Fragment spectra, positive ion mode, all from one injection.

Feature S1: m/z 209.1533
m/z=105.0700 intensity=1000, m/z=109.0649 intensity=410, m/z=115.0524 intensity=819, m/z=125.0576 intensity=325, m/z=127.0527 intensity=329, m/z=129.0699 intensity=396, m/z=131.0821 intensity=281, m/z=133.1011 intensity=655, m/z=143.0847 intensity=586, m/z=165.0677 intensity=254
C13H21O2+; most likely C13H20O2 as [M+H]+. No structure assigned. Confidence 0.90. It comes off at 4.7 min.
Peak assignments: 105.0700 C8H9+ | 109.0649 C7H9O+ | 129.0699 C10H9+ loss of C3H12O2 | 143.0847 C11H11+ loss of C2H10O2

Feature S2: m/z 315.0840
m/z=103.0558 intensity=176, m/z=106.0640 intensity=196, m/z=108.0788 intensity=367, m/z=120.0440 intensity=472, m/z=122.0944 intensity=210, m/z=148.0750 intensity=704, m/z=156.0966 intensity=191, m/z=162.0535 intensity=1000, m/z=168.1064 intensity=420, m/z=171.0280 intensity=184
Small ions: 171.0280 C7H7O5+, 106.0640 C7H8N+. It comes off at 4.8 min.

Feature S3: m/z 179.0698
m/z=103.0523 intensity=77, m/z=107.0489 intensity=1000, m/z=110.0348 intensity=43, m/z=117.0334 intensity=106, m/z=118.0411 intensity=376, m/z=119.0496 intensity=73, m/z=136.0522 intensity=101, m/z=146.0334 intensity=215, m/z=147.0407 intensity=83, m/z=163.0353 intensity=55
Best ion formula, uncertain: C10H11O3+. This spectrum alone may not be enough to confirm it. Confidence 0.74. It comes off at 4.8 min.
Peak assignments: 107.0489 C7H7O+ loss of C3H4O2 | 117.0334 C8H5O+ loss of C2H6O2 | 118.0411 C8H6O+• | 136.0522 C8H8O2+•
Candidates for C10H10O3 [M+H]+, with the chance of each: 43% Methyl 4-hydroxycinnamate, COC(=O)C=Cc1ccc(O)cc1 | 57% not listed

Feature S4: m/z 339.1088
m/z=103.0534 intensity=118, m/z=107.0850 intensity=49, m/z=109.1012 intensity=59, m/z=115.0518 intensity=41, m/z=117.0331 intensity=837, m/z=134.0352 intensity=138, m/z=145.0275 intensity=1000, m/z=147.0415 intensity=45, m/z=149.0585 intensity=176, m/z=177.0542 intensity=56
Small ions: 109.1012 C8H13+, 103.0534 C8H7+. It comes off at 4.9 min.

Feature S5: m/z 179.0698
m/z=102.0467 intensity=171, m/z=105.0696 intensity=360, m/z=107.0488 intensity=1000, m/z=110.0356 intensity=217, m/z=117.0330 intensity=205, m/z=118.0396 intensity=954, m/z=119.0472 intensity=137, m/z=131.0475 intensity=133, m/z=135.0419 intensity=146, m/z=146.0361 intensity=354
Best ion formula, uncertain: C10H11O3+. This spectrum alone may not be enough to confirm it. Confidence 0.76. It comes off at 4.9 min.
Peak assignments: 102.0467 C8H6+• | 105.0696 C8H9+ loss of C2H2O3 | 107.0488 C7H7O+ loss of C3H4O2 | 110.0356 C6H6O2+• | 117.0330 C8H5O+ loss of C2H6O2 | 146.0361 C9H6O2+•

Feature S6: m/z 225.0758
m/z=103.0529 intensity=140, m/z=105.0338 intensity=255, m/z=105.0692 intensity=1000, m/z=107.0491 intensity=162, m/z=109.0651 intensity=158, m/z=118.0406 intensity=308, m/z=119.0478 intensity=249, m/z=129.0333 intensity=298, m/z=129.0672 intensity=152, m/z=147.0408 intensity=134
Best ion formula, uncertain: C11H13O5+. Confidence 0.81. It comes off at 5.0 min.
Peak assignments: 103.0529 C8H7+ | 105.0338 C7H5O+ | 105.0692 C8H9+ | 107.0491 C7H7O+ | 109.0651 C7H9O+ | 118.0406 C8H6O+• | 119.0478 C8H7O+ | 129.0333 C9H5O+ loss of C2H8O4

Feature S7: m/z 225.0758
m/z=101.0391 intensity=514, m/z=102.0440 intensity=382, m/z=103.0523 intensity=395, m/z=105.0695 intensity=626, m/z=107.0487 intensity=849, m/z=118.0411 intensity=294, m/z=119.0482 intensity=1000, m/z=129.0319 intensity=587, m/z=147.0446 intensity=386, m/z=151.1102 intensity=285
Best ion formula, uncertain: C11H13O5+. This scan alone may not settle the call. Confidence 0.80. It comes off at 5.0 min.
Peak assignments: 105.0695 C8H9+ | 107.0487 C7H7O+ | 118.0411 C8H6O+• | 119.0482 C8H7O+ | 129.0319 C9H5O+ loss of C2H8O4

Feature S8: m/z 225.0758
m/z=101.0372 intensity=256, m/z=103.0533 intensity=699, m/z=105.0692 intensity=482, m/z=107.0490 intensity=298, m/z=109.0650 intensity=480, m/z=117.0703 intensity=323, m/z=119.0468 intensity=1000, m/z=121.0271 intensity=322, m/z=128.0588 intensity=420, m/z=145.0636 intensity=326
C11H13O5+; most likely C11H12O5 as [M+H]+. No structure assigned. This scan alone may not settle the call. Confidence 0.91. It comes off at 5.0 min.
Peak assignments: 101.0372 C8H5+ | 103.0533 C8H7+ | 105.0692 C8H9+ | 107.0490 C7H7O+ | 109.0650 C7H9O+ | 121.0271 C7H5O2+ | 145.0636 C10H9O+ loss of CH4O4

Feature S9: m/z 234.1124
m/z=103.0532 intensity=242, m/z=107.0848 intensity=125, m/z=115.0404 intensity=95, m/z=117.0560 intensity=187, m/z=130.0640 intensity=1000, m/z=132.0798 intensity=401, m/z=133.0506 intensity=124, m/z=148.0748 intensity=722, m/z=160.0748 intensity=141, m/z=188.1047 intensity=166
C13H16NO3+; most likely C13H15NO3 as [M+H]+. No structure assigned. Confidence 0.88. It comes off at 5.1 min.
Peak assignments: 103.0532 C8H7+ | 107.0848 C8H11+ | 117.0560 C8H7N+• | 130.0640 C9H8N+ | 132.0798 C9H10N+ | 148.0748 C9H10NO+ loss of C4H6O2 | 160.0748 C10H10NO+ loss of C3H6O2

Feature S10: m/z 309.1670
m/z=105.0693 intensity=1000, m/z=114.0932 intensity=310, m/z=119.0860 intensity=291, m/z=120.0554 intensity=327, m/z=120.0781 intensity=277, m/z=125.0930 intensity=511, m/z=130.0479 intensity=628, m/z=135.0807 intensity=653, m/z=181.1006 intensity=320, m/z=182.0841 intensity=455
Small ions: 120.0554 C6H6N3+, 105.0693 C8H9+. It comes off at 5.1 min.

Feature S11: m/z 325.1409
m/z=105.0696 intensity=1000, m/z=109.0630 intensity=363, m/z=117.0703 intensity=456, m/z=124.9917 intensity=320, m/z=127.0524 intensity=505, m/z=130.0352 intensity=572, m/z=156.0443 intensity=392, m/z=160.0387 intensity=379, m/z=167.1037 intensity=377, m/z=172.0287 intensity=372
Small ions: 105.0696 C8H9+. It comes off at 5.1 min.

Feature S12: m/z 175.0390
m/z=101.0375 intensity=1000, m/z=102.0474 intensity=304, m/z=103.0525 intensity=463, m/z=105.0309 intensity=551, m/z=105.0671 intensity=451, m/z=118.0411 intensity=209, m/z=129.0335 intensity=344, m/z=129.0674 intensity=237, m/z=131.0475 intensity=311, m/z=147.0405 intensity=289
Best ion formula, uncertain: C10H7O3+. This spectrum alone may not be enough to confirm it. It comes off at 5.1 min.

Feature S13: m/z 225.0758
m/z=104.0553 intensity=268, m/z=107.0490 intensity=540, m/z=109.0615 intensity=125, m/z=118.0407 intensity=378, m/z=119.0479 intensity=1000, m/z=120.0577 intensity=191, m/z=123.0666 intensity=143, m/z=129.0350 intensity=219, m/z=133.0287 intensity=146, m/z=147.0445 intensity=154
C11H13O5+; most likely C11H12O5 as [M+H]+. No structure assigned. This scan alone may not settle the call. Confidence 0.91. It comes off at 5.2 min.
Peak assignments: 107.0490 C7H7O+ | 118.0407 C8H6O+• | 119.0479 C8H7O+ | 133.0287 C8H5O2+ loss of C3H8O3

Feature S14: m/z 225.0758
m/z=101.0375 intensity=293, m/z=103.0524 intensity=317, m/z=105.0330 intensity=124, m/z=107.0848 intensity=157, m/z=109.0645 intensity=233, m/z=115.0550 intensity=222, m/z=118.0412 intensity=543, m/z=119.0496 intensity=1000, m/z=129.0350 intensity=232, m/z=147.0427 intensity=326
Ion formula C11H13O5+; adduct and structure open. Another ion of the same compound would help confirm this. It comes off at 5.2 min.

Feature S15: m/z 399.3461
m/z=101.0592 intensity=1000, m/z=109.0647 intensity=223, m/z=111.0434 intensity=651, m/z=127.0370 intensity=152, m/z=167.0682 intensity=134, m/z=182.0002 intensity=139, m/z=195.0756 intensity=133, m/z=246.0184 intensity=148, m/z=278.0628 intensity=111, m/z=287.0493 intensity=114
C24H47O4+; most likely C24H46O4 as [M+H]+. No structure assigned. Class: Fatty Acyls. Confidence 0.80. It comes off at 5.3 min.
Peak assignments: 101.0592 C5H9O2+ | 109.0647 C7H9O+ | 111.0434 C6H7O2+
Candidates for C24H46O4 [M+H]+, with the chance of each: 9% bis(7-methyloctyl) hexanedioate, CC(C)CCCCCCOC(=O)CCCCC(=O)OCCCCCCC(C)C | 4% dinonyl hexanedioate, CCCCCCCCCOC(=O)CCCCC(=O)OCCCCCCCCC | 4% 6-octadecoxy-6-oxohexanoic acid, CCCCCCCCCCCCCCCCCCOC(=O)CCCCC(=O)O | 83% not listed

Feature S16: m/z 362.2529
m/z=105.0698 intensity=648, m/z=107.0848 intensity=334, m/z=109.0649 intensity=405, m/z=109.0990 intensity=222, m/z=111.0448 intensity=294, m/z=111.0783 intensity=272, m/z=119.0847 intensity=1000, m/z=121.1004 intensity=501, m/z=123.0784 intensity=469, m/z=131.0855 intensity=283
Best ion formula, uncertain: C18H36NO6+. Confidence 0.57. It comes off at 5.3 min.
Peak assignments: 105.0698 C8H9+ | 107.0848 C8H11+ | 109.0649 C7H9O+ | 119.0847 C9H11+ | 131.0855 C10H11+
Candidates for C18H32O6 [M+NH4]+, with the chance of each: 4% FA 18:2+4O, CCC(O)C1CC(O)C(C=CC(O)CCCCCCCC(=O)O)O1 | 4% delta14-9-PhytoF, CCC(O)C=CC(O)C1CC(O)C(CCCCCCCC(=O)O)O1 | 4% 2,3-dinor-TXB1, CCCCCC(O)C=CC1OC(O)CC(O)C1CCCCC(=O)O | 88% not listed

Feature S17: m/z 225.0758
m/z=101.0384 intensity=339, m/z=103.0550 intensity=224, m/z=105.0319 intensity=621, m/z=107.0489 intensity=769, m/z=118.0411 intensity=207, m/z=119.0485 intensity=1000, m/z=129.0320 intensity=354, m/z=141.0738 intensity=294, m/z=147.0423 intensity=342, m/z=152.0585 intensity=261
Best ion formula, uncertain: C11H13O5+. Confidence 0.85. It comes off at 5.4 min.
Peak assignments: 101.0384 C8H5+ | 107.0489 C7H7O+ | 118.0411 C8H6O+• | 119.0485 C8H7O+ | 129.0320 C9H5O+ loss of C2H8O4

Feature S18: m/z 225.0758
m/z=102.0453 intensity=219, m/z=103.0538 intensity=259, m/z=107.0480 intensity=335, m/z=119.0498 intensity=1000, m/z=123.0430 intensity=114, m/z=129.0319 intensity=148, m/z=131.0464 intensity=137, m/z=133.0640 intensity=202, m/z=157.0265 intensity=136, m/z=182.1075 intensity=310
Best ion formula, uncertain: C11H13O5+. This scan alone may not settle the call. It comes off at 5.4 min.

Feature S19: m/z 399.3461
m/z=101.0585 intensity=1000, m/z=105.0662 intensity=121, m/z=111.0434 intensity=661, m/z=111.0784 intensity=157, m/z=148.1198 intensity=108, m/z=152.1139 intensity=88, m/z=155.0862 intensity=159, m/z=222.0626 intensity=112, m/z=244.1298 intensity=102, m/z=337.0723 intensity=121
C24H47O4+; most likely C24H46O4 as [M+H]+. No structure assigned. Class: Fatty Acyls. Confidence 0.81. It comes off at 5.4 min.
Peak assignments: 101.0585 C5H9O2+ | 111.0434 C6H7O2+
Candidates for C24H46O4 [M+H]+, with the chance of each: 13% bis(7-methyloctyl) hexanedioate, CC(C)CCCCCCOC(=O)CCCCC(=O)OCCCCCCC(C)C | 5% dinonyl hexanedioate, CCCCCCCCCOC(=O)CCCCC(=O)OCCCCCCCCC | 5% 6-octadecoxy-6-oxohexanoic acid, CCCCCCCCCCCCCCCCCCOC(=O)CCCCC(=O)O | 3% 6-(16-methylheptadecoxy)-6-oxohexanoic acid, CC(C)CCCCCCCCCCCCCCCOC(=O)CCCCC(=O)O | 74% not listed

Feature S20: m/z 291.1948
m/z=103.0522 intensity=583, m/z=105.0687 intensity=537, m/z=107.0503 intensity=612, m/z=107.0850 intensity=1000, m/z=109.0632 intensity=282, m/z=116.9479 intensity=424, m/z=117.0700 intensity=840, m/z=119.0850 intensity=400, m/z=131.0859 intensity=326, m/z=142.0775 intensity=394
Ion formula C18H27O3+; adduct and structure open. It comes off at 5.4 min.

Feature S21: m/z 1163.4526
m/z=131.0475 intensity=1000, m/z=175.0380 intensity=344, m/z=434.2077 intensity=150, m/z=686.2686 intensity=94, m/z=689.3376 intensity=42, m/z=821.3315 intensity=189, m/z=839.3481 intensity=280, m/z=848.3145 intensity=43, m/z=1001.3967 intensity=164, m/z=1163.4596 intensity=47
Precursor loses C6H10O5 to 1001.3967, C12H20O10 to 839.3481. It comes off at 5.4 min.

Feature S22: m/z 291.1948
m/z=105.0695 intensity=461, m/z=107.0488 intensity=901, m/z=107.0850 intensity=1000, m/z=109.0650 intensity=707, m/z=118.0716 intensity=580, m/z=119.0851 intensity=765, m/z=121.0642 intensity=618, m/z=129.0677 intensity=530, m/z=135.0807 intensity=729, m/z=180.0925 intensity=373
Ion formula C18H27O3+; adduct and structure open. It comes off at 5.4 min.

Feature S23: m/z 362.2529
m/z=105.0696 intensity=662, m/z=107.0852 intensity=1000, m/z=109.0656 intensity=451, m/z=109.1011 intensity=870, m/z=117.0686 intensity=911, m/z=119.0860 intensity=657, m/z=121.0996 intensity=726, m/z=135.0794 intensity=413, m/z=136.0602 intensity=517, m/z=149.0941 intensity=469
Best ion formula, uncertain: C18H36NO6+. Confidence 0.57. It comes off at 5.5 min.
Peak assignments: 105.0696 C8H9+ | 107.0852 C8H11+ | 109.1011 C8H13+ | 117.0686 C9H9+ | 135.0794 C9H11O+

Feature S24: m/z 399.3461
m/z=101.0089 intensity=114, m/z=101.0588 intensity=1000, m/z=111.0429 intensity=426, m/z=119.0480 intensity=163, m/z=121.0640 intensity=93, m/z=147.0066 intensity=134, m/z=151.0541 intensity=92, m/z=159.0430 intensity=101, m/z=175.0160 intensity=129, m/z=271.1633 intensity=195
C24H47O4+; most likely C24H46O4 as [M+H]+. No structure assigned. Class: Fatty Acyls. Confidence 0.78. It comes off at 5.5 min.
Peak assignments: 101.0588 C5H9O2+ | 111.0429 C6H7O2+ | 119.0480 C8H7O+ | 121.0640 C8H9O+
Candidates for C24H46O4 [M+H]+, with the chance of each: 13% bis(7-methyloctyl) hexanedioate, CC(C)CCCCCCOC(=O)CCCCC(=O)OCCCCCCC(C)C | 6% 6-octadecoxy-6-oxohexanoic acid, CCCCCCCCCCCCCCCCCCOC(=O)CCCCC(=O)O | 5% dinonyl hexanedioate, CCCCCCCCCOC(=O)CCCCC(=O)OCCCCCCCCC | 3% 6-O-decyl 1-O-octyl hexanedioate, CCCCCCCCCCOC(=O)CCCCC(=O)OCCCCCCCC | 73% not listed

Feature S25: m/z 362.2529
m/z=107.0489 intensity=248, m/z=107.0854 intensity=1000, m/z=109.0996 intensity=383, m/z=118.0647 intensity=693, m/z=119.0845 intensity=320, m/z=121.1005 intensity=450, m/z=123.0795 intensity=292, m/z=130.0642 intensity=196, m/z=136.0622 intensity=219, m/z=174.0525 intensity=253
Best ion formula, uncertain: C18H36NO6+. Confidence 0.55. It comes off at 5.5 min.
Peak assignments: 107.0489 C7H7O+ | 107.0854 C8H11+ | 119.0845 C9H11+ | 123.0795 C8H11O+

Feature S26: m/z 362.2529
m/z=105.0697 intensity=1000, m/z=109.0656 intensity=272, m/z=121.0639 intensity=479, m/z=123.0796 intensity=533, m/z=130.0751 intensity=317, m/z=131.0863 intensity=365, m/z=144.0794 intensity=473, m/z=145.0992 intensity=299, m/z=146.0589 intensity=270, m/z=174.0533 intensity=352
Best ion formula, uncertain: C18H36NO6+. Another ion of the same compound would help confirm this. Confidence 0.86. It comes off at 5.5 min.
Peak assignments: 105.0697 C8H9+ | 121.0639 C8H9O+ | 123.0796 C8H11O+ | 144.0794 C10H10N+ | 146.0589 C9H8NO+

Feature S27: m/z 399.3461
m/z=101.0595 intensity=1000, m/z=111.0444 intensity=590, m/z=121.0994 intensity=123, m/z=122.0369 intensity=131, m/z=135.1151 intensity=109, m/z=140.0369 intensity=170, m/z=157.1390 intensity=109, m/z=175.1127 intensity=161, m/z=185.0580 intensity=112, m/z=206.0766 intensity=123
C24H47O4+; most likely C24H46O4 as [M+H]+. No structure assigned. Class: Fatty Acyls. Confidence 0.80. It comes off at 5.5 min.
Peak assignments: 101.0595 C5H9O2+ | 111.0444 C6H7O2+
Candidates for C24H46O4 [M+H]+, with the chance of each: 15% bis(7-methyloctyl) hexanedioate, CC(C)CCCCCCOC(=O)CCCCC(=O)OCCCCCCC(C)C | 5% 6-octadecoxy-6-oxohexanoic acid, CCCCCCCCCCCCCCCCCCOC(=O)CCCCC(=O)O | 5% dinonyl hexanedioate, CCCCCCCCCOC(=O)CCCCC(=O)OCCCCCCCCC | 75% not listed

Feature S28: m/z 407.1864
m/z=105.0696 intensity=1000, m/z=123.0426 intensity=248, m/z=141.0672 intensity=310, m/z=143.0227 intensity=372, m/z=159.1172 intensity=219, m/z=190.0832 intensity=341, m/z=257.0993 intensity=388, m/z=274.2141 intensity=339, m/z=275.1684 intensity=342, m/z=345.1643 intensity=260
Small ions: 105.0696 C8H9+. It comes off at 5.5 min.

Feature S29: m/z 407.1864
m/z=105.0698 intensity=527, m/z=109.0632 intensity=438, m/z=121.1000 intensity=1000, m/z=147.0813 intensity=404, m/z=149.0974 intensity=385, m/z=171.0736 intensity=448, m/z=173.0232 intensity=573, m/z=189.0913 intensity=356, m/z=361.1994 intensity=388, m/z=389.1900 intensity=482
Small ions: 105.0698 C8H9+. It comes off at 5.5 min.

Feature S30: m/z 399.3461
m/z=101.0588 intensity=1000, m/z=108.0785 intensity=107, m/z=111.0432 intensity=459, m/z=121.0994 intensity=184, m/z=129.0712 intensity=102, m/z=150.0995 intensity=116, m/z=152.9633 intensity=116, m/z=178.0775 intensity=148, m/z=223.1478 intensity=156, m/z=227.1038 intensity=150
C24H47O4+; most likely C24H46O4 as [M+H]+. No structure assigned. Class: Fatty Acyls. Confidence 0.80. It comes off at 5.5 min.
Peak assignments: 101.0588 C5H9O2+ | 111.0432 C6H7O2+
Candidates for C24H46O4 [M+H]+, with the chance of each: 13% bis(7-methyloctyl) hexanedioate, CC(C)CCCCCCOC(=O)CCCCC(=O)OCCCCCCC(C)C | 5% dinonyl hexanedioate, CCCCCCCCCOC(=O)CCCCC(=O)OCCCCCCCCC | 4% 6-octadecoxy-6-oxohexanoic acid, CCCCCCCCCCCCCCCCCCOC(=O)CCCCC(=O)O | 78% not listed

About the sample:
Species: Oldenlandia diffusa
MS platform: 6545 Q-TOF LC/MS
Preparation in this study: 50% ethanol extract; LC-Q-TOF (Agilent 6545), positive ion mode, data-dependent acquisition.
Material: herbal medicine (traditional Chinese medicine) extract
Extract: 50% ethanol
Study: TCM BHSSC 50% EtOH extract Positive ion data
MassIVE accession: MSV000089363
